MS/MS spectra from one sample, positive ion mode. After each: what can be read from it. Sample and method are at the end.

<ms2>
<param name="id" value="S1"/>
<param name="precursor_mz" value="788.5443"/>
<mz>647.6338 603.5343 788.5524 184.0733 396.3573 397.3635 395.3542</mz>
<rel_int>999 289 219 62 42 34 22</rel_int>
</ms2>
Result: Tentative composition C42H79NO10P+. Retention time: 512 s.

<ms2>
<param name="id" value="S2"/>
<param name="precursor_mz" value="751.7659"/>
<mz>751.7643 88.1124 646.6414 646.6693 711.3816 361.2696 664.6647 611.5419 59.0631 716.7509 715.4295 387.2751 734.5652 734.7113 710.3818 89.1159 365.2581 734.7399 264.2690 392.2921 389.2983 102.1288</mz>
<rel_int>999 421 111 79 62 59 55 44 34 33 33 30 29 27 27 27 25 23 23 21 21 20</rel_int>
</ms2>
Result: Formula candidates: C48H99N2O3+ (49% of fragment height). If right, neutral C48H98N2O3, [M+H]+. Under C48H99N2O3+: fragment formulas: 734.7399 C48H96NO3+, 664.6647 C43H86NO3+, 264.2690 C18H34N+, 102.1288 C6H16N+, 88.1124 C5H14N+. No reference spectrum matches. Retention time: 547 s.

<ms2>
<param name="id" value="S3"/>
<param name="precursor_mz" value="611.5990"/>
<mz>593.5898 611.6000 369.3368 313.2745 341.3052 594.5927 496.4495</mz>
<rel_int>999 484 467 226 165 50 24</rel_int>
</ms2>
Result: Tentative composition C39H79O4+. Likely class: Glycerolipids. (p = 0.82). Retention time: 554 s.
Peaks:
- 611.6000: C39H79O4+ precursor
- 593.5898: C39H77O3+ (loss of H2O)
- 369.3368: C23H45O3+
- 341.3052: C21H41O3+
- 313.2745: C19H37O3+

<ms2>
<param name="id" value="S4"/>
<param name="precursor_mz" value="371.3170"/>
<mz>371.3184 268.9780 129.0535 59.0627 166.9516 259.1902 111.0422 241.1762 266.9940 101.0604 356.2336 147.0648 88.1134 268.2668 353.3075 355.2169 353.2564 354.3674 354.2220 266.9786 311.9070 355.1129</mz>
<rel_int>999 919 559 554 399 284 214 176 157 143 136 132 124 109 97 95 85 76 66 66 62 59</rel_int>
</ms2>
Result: Neutral losses: H2O to 353.3075. Small ions: 101.0604 C5H9O2+. No confident formula. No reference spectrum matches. Retention time: 585 s.

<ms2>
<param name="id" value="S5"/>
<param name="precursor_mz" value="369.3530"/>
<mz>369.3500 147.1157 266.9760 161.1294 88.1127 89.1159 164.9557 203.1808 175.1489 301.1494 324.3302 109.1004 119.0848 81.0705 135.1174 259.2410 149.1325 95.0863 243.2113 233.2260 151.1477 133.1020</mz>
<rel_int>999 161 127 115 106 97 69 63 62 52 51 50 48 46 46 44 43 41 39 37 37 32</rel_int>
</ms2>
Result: Likely Cholesterol, CC(C)CCCC(C)C1CCC2C3CC=C4CC(O)CCC4(C)C3CCC12C or a close isomer (C27H46O, [M+H-H2O]+). Retention time: 645 s.

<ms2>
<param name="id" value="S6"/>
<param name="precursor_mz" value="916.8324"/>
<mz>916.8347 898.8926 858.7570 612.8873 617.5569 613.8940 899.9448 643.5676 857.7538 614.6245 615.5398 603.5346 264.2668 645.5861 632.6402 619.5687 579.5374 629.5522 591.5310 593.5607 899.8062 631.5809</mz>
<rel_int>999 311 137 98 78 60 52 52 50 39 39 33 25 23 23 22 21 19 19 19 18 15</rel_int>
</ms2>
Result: Ion formula C58H110NO6+; adduct and structure open. Retention time: 646 s.

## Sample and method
Organism or sample type: Mus musculus
This injection: method: QTOF positive mode; treatment: BSA (control); genotype: RAGE knockout; material: macrophages
Data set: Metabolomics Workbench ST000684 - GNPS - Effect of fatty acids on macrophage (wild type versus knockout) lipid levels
Tags: Metabolomics Workbench, ST000684, MS analysis
